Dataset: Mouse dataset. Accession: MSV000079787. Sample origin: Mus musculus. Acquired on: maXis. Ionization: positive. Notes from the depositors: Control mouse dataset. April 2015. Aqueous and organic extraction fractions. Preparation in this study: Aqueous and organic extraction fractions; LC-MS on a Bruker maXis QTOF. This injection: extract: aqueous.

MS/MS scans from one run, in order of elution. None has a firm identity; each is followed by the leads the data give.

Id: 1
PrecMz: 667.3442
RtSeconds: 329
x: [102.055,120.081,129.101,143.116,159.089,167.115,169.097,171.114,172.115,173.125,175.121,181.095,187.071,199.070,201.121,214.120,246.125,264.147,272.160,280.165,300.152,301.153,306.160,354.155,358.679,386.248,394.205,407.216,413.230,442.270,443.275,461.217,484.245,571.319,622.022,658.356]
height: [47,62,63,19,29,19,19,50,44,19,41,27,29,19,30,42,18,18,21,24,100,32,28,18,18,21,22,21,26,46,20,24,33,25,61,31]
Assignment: Fragments with one fitting formula: 120.081 C8H10N+, 102.055 C4H8NO2+. Often a marker: 120.081 (phenylalanine immonium); isomers are possible. No confident formula. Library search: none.

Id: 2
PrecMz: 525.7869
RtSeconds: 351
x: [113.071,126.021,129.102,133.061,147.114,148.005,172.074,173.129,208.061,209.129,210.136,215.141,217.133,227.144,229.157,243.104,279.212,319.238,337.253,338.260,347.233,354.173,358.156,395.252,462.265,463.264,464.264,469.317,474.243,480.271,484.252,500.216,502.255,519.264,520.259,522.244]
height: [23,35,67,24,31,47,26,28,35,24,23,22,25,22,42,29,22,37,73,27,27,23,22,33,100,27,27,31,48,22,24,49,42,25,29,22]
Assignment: Fragments with one fitting formula: 113.071 C5H9N2O+. No confident formula. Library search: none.

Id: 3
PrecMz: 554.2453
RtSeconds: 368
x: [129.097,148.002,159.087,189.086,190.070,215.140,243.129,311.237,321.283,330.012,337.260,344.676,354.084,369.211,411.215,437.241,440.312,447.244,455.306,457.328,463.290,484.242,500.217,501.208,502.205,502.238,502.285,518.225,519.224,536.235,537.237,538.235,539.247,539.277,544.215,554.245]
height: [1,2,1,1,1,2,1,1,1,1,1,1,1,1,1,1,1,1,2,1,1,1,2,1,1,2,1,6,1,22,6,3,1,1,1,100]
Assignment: Mass differences fit H2O to 536.235, 2 H2O to 518.225, 3 H2O to 500.217. No confident formula. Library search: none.

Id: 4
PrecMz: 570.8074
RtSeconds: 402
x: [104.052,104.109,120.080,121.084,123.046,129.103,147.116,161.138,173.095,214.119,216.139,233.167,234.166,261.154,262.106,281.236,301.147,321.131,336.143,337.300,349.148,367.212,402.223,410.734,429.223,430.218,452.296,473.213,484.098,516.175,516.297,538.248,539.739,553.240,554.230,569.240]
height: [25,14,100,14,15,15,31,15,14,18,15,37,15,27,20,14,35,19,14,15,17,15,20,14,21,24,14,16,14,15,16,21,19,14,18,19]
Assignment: Fragments with one fitting formula: 161.138 C6H17N4O+, 120.080 C8H10N+. Often a marker: 120.080 (phenylalanine immonium); isomers are possible. No confident formula. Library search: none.

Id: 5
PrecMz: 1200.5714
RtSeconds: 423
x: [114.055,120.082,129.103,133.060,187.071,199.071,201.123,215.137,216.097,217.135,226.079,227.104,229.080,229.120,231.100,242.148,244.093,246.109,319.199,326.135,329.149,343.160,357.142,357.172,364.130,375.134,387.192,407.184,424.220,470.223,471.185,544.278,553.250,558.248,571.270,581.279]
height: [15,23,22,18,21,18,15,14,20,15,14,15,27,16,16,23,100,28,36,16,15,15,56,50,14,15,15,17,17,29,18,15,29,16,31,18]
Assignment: Fragments with one fitting formula: 114.055 C5H8NO2+. No confident formula. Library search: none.

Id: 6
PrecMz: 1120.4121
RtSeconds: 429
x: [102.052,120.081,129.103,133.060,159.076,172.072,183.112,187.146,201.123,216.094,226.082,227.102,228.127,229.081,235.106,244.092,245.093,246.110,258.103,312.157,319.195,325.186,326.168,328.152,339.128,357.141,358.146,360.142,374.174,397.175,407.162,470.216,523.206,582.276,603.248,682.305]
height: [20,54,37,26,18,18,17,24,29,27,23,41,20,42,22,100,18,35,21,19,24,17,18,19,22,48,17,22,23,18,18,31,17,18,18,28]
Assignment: Fragments with one fitting formula: 159.076 C6H11N2O3+, 120.081 C8H10N+. Often a marker: 120.081 (phenylalanine immonium); isomers are possible. No confident formula. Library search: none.

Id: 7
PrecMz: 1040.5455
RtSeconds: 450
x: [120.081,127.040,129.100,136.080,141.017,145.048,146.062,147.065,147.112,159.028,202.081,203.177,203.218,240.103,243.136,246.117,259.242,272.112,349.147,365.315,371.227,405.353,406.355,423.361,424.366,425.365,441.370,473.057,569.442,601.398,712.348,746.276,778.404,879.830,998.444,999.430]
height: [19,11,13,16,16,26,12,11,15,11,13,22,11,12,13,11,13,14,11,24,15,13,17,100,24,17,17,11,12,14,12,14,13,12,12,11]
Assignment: Fragments with one fitting formula: 147.112 C6H15N2O2+, 120.081 C8H10N+. Often a marker: 120.081 (phenylalanine immonium); isomers are possible. No confident formula. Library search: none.

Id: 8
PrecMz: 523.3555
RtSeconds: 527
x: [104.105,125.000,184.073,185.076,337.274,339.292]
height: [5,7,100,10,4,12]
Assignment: Ion formula probably C26H53NO7P+. What was isolated is the M+1 isotope of that ion. Estimated probability 0.83.

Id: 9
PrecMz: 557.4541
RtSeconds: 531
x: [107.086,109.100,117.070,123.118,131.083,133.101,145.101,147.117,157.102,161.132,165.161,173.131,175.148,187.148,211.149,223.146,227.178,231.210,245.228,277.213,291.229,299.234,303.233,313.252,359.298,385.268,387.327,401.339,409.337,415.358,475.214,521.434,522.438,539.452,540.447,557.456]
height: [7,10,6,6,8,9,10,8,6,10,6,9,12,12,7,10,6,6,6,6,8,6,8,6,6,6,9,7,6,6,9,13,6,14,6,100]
annotation: ["C8H11+","C8H13+","C9H9+","C9H15+",null,"C10H13+","C11H13+","C11H15+","C12H13+","C12H17+",null,null,"C13H19+","C14H19+","C16H19+",null,"C17H23+","C17H27+",null,null,null,null,"C20H31O2+","C22H33O+",null,null,"C26H43O2+","C27H45O2+",null,"C28H47O2+",null,"C36H57O2+ loss of 2 H2O",null,null,null,"precursor"]
Assignment: Ion formula probably C36H61O4+. This scan alone may not settle the call. Estimated probability 0.84.

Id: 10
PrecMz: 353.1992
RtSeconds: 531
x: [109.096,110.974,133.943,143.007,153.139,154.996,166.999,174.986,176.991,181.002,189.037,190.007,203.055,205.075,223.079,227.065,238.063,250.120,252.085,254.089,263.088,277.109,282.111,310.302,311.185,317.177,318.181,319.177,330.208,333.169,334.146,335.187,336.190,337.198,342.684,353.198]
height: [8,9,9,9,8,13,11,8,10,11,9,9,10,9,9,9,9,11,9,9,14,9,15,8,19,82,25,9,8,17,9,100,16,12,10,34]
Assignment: Mass differences fit 2 H2O to 317.177. Fragments with one fitting formula: 153.139 C9H17N2+. No confident formula. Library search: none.

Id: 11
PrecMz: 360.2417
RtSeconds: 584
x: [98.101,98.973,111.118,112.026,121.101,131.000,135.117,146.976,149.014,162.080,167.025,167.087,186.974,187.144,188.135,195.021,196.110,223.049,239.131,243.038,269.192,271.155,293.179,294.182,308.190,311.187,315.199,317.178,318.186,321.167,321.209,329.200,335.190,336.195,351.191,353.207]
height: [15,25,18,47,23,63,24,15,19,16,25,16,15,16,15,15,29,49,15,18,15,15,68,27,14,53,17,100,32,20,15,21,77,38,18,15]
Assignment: Mass differences fit CH5N to 329.200. Fragments with one fitting formula: 135.117 C10H15+, 121.101 C9H13+, 111.118 C8H15+. No confident formula. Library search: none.

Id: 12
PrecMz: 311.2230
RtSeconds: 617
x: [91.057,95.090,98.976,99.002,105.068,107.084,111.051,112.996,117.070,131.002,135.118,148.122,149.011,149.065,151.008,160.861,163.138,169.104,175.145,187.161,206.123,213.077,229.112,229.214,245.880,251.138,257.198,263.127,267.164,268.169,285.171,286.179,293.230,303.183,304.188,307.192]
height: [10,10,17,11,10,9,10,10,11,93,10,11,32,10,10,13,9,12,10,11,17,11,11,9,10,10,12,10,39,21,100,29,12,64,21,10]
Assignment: Fragments with one fitting formula: 135.118 C10H15+. No confident formula. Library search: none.

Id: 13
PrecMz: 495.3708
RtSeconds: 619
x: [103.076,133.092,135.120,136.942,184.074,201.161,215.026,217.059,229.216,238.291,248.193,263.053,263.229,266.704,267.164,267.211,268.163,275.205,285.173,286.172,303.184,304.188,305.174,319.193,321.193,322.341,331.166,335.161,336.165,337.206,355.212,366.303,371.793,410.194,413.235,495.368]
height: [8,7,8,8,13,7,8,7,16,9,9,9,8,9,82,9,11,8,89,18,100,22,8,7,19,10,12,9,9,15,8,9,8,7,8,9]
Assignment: Fragments with one fitting formula: 103.076 C5H11O2+. No confident formula. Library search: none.

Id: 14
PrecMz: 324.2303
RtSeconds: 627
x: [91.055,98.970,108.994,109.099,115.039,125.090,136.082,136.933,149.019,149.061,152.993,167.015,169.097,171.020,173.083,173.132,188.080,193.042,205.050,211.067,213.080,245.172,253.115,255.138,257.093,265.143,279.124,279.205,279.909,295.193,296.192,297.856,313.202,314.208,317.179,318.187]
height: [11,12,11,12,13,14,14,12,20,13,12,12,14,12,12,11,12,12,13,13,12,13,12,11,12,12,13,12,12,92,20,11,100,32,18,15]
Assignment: Fragments with one fitting formula: 173.132 C13H17+, 115.039 C5H7O3+, 91.055 C7H7+. No confident formula. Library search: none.

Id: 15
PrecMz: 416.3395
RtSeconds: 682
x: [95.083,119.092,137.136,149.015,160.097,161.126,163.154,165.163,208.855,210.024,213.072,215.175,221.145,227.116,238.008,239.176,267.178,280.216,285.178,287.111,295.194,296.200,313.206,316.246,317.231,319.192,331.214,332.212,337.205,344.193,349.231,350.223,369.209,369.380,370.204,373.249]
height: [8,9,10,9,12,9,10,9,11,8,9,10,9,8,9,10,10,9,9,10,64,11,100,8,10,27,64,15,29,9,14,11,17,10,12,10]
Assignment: Fragments with one fitting formula: 165.163 C12H21+, 163.154 C6H19N4O+. No confident formula. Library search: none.
